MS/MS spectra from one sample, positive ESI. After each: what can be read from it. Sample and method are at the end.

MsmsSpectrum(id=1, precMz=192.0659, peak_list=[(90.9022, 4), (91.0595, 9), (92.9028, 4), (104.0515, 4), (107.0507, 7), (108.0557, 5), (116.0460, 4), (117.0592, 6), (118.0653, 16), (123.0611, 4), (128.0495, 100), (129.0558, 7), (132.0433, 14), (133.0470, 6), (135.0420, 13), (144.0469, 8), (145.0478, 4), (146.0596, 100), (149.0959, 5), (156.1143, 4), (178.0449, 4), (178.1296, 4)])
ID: Mass differences fit CH2O2 to 146.0596, CH2O2 + H2O to 128.0495, C2H2O3 to 118.0653. Likely (2-oxo-2,3-dihydro-1H-indol-3-yl)acetic acid, O=C(O)CC1C(O)=Nc2ccccc21 (C10H9NO3, [M+H]+). A better scan would help confirm this. tR 2.3 min.
Structure candidates for C10H9NO3 [M+H]+, most likely first: (2-oxo-2,3-dihydro-1H-indol-3-yl)acetic acid, O=C(O)CC1C(O)=Nc2ccccc21, p=0.82 | not listed, p=0.18

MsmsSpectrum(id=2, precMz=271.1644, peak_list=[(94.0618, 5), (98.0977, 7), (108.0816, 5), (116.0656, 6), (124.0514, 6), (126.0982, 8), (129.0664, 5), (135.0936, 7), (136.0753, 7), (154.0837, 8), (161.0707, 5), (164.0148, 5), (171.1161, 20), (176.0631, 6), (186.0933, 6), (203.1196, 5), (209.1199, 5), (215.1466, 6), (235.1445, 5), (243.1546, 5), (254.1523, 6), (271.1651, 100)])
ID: Mass differences fit 2 H2O to 235.1445. Low-mass fragments fit 108.0816 C7H10N+. tR 2.2 min.

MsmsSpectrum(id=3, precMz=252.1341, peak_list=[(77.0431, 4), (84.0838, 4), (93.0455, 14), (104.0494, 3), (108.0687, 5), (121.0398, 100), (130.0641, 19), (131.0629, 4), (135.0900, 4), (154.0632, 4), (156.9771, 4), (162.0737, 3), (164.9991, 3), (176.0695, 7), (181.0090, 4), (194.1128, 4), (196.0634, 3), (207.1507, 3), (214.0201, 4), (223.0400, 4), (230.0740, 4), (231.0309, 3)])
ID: Tentative composition C12H18N3O3+. tR 2.4 min.

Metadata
Organism: Mus musculus
MS platform: impact
Extract: methanol-water (1:1)
Health: healthy
Material: caecum tissue
Method: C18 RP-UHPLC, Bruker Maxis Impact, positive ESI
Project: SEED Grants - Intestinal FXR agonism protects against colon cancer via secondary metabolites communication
